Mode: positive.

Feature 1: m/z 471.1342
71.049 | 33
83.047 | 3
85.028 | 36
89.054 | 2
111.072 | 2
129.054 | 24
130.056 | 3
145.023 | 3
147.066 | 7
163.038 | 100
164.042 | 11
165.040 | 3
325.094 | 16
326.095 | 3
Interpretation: Likely metal adduct ion. RT = 5.6 min

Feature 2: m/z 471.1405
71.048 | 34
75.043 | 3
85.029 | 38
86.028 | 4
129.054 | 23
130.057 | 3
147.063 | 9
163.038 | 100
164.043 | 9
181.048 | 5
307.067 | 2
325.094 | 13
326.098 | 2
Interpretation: Likely metal adduct ion. RT = 5.9 min

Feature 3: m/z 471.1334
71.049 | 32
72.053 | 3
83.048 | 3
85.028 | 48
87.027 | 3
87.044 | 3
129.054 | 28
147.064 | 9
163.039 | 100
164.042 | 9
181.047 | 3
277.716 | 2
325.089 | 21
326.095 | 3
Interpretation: Likely metal adduct ion. RT = 5.9 min

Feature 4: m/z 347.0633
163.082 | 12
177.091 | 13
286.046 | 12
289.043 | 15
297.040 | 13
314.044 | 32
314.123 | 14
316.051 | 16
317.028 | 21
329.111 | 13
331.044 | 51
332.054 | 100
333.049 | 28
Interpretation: Likely metal adduct ion. A better scan would help confirm this. RT = 8.8 min

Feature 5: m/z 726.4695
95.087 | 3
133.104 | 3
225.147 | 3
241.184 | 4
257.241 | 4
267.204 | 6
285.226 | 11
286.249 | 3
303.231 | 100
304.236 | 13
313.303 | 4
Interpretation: Tentatively the lipid PE 34:4;O2 (C39H70NO10P, [M+H-H2O]+). RT = 22.2 min.
Peaks: 303.231: C20H31O2+

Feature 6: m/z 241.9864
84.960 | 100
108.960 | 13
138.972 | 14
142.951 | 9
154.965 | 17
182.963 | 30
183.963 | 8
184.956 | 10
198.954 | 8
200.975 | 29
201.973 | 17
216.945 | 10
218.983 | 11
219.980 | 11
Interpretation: Likely inorganic or metal-containing ion. RT = 0.7 min

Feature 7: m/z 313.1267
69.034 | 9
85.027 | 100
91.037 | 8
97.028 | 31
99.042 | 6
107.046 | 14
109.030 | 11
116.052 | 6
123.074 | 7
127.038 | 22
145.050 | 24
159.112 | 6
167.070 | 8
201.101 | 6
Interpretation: Best ion formula, uncertain: C15H21O7+. RT = 3.8 min.
Peaks: 69.034: C4H5O+ | 85.027: C4H5O2+ | 97.028: C5H5O2+ | 99.042: C5H7O2+ | 109.030: C6H5O2+ | 127.038: C6H7O3+ (loss of C9H14O4) | 145.050: C6H9O4+ (loss of C9H12O3) | 167.070: C9H11O3+ (loss of C6H10O4)

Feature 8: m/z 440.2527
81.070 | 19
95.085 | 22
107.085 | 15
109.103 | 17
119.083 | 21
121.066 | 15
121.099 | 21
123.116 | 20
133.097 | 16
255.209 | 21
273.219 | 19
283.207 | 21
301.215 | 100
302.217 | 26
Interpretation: Best ion formula, uncertain: C25H34N3O4+. This spectrum alone may not be enough to confirm it. RT = 12.6 min.
Peaks: 81.070: C6H9+ | 95.085: C7H11+ | 107.085: C8H11+ | 109.103: C8H13+ | 119.083: C4H11N2O2+ | 121.066: C8H9O+ | 121.099: C9H13+ | 123.116: C9H15+ | 133.097: C5H13N2O2+ | 283.207: C20H27O+ (loss of C5H7N3O3)

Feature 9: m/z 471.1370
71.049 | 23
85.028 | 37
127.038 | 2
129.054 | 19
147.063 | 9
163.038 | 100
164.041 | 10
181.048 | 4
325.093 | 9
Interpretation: Likely metal adduct ion. RT = 6.0 min

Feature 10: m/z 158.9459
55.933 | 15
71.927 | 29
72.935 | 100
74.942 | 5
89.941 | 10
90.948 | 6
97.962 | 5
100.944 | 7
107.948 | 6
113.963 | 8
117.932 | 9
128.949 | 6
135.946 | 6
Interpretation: Likely inorganic or metal-containing ion. RT = 27.8 min

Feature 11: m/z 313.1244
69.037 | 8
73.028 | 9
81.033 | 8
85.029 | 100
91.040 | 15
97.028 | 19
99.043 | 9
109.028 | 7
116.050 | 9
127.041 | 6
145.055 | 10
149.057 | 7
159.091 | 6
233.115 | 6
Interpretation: Best ion formula, uncertain: C15H21O7+. RT = 4.1 min.
Peaks: 73.028: C3H5O2+ | 81.033: C5H5O+ | 85.029: C4H5O2+ | 91.040: C3H7O3+ | 97.028: C5H5O2+ | 99.043: C5H7O2+ | 109.028: C6H5O2+ | 127.041: C6H7O3+ (loss of C9H14O4) | 233.115: C14H17O3+ (loss of CH4O4)

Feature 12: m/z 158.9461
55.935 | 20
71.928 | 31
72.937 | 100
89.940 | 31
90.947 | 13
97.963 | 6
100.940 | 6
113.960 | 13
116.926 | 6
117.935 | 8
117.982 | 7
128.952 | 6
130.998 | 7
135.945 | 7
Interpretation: Likely inorganic or metal-containing ion. RT = 27.9 min

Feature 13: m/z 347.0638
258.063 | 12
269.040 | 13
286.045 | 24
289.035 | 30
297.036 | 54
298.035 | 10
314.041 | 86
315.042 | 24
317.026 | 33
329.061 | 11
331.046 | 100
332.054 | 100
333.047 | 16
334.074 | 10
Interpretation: Likely metal adduct ion. RT = 8.8 min

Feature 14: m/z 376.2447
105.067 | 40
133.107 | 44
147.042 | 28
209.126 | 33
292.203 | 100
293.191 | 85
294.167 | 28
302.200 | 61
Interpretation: Best ion formula, uncertain: C22H34NO4+. A better scan would help confirm this. RT = 12.8 min.
Peaks: 147.042: C9H7O2+ | 293.191: C21H25O+ (loss of CH9NO3) | 294.167: C16H24NO4+ (loss of C6H10)

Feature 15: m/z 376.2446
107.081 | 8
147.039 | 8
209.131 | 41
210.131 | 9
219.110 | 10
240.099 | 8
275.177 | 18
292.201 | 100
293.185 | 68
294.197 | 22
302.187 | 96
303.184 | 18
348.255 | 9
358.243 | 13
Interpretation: Best ion formula, uncertain: C22H34NO4+. A better scan would help confirm this. RT = 12.8 min.
Peaks: 275.177: C21H23+ (loss of CH11NO4) | 348.255: C21H34NO3+ (loss of CO)

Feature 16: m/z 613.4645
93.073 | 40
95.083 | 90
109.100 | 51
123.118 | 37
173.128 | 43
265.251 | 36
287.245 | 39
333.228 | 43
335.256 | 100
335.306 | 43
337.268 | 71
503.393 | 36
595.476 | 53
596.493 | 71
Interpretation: Best ion formula, uncertain: C35H65O8+. A better scan would help confirm this. RT = 23.5 min

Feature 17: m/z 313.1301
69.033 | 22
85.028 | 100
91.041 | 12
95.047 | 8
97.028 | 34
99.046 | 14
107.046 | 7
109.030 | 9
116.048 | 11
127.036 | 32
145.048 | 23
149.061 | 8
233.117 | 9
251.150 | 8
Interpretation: Best ion formula, uncertain: C15H21O7+. A better scan would help confirm this. RT = 4.0 min.
Peaks: 69.033: C4H5O+ | 85.028: C4H5O2+ | 95.047: C6H7O+ | 97.028: C5H5O2+ | 99.046: C5H7O2+ | 109.030: C6H5O2+ | 145.048: C6H9O4+ (loss of C9H12O3) | 149.061: C9H9O2+ (loss of C6H12O5) | 233.117: C14H17O3+ (loss of CH4O4)

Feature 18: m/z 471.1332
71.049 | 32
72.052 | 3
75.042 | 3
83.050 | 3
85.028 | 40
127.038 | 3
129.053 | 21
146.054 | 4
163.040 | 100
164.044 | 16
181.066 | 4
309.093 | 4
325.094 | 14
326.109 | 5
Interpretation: Likely metal adduct ion. RT = 5.6 min

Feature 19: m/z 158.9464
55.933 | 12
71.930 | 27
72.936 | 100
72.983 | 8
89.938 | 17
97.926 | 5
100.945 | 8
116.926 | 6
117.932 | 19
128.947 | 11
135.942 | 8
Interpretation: Likely inorganic or metal-containing ion. RT = 27.8 min

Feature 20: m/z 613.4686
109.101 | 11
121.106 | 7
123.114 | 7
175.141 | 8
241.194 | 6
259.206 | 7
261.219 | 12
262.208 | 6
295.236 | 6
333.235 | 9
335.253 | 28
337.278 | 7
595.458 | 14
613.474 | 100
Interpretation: Best ion formula, uncertain: C35H65O8+. A better scan would help confirm this. RT = 23.5 min

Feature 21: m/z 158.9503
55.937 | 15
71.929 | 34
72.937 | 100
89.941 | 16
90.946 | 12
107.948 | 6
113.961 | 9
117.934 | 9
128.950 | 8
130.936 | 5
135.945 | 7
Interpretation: Likely inorganic or metal-containing ion. RT = 27.8 min

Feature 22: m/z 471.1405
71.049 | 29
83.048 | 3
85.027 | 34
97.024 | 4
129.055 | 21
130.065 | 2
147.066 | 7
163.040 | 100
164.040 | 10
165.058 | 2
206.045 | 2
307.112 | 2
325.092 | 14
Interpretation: Likely metal adduct ion. RT = 5.9 min

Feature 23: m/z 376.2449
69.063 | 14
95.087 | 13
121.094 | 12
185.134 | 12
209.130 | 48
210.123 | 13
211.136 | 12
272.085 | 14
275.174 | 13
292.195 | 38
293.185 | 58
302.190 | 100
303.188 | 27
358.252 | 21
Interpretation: Best ion formula, uncertain: C22H34NO4+. A better scan would help confirm this. RT = 12.8 min

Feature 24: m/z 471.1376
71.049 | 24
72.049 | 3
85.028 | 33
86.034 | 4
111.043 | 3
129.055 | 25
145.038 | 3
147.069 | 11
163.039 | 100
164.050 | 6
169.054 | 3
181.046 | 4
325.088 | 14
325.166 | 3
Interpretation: Likely metal adduct ion. RT = 5.6 min

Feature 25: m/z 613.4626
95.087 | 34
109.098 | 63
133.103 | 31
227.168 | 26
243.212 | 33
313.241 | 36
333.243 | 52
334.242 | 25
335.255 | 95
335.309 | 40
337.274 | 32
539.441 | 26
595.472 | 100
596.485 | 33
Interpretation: Best ion formula, uncertain: C35H65O8+. A better scan would help confirm this. RT = 23.5 min

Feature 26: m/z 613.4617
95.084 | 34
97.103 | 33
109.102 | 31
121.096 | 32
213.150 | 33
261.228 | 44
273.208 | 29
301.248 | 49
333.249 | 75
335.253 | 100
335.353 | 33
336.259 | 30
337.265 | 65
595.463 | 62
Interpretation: Best ion formula, uncertain: C35H65O8+. A better scan would help confirm this. RT = 23.5 min

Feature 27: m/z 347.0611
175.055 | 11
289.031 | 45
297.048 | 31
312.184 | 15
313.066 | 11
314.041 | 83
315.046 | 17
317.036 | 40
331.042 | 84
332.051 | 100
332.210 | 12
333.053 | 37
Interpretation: Likely metal adduct ion. A better scan would help confirm this. RT = 8.8 min

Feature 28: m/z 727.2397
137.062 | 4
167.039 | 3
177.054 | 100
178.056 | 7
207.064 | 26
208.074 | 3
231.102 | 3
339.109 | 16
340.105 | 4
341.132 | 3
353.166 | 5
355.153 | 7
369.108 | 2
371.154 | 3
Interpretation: Best ion formula, uncertain: C33H43O18+. RT = 8.9 min.
Peaks: 177.054: C10H9O3+ | 207.064: C11H11O4+ | 339.109: C16H19O8+ | 355.153: C21H23O5+

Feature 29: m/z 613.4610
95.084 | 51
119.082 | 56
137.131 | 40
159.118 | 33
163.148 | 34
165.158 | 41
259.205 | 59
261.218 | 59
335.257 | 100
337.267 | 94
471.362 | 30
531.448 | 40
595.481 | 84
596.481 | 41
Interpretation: Best ion formula, uncertain: C35H65O8+. A better scan would help confirm this. RT = 23.5 min.
Peaks: 95.084: C7H11+ | 137.131: C10H17+ | 159.118: C12H15+ | 163.148: C12H19+ | 259.205: C18H27O+ | 261.218: C18H29O+ | 335.257: C21H35O3+ | 471.362: C27H51O6+ (loss of C8H14O2)
Candidates for C35H64O8 [M+H]+, with the chance of each: Annopentocin A, CCCCCCCCCCCCC(O)C(O)CCC(O)C1CCC(CC(O)CCCCCC(O)CC2=CC(C)OC2=O)O1: 20% | CCCCCCCCCCCCC(O)C1CCC(C(O)CCCCC(O)CCCCCC(O)CC2=CC(C)(O)OC2=O)O1: 5% | Annomuricin B, CCCCCCCCCCCCC(O)C1CCC(C(O)CCCC(O)C(O)CCCCCC(O)CC2=CC(C)OC2=O)O1: 5% | CCCCCCCCC(O)C(O)CCC(O)C1CCC(C(O)CCCCCCCCCCC(O)CC2=CC(C)OC2=O)O1: 4% | something else: 66%

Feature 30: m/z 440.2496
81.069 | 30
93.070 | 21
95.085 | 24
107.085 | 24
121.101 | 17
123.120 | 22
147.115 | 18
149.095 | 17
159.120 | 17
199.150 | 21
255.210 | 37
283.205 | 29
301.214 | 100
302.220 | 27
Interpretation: Best ion formula, uncertain: C23H38NO5S+. RT = 12.6 min.
Peaks: 81.069: C6H9+ | 93.070: C7H9+ | 95.085: C7H11+ | 107.085: C8H11+ | 121.101: C9H13+ | 149.095: C10H13O+ | 159.120: C9H19S+ | 255.210: C19H27+ (loss of C4H11NO5S) | 301.214: C20H29O2+ (loss of C3H9NO3S)
Candidates for C23H37NO5S [M+H]+, with the chance of each: LTE4, CCCCCC=CCC=CC=CC=CC(SCC(N)C(=O)O)C(O)CCCC(=O)O: 26% | something else: 74%

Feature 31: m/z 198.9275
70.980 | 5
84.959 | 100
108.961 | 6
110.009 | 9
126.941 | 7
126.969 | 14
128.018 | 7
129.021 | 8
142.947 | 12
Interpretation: Likely inorganic or metal-containing ion. A better scan would help confirm this. RT = 0.7 min

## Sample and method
Acquired on: micrOTOF-Q II
Run type: pooled QC
Data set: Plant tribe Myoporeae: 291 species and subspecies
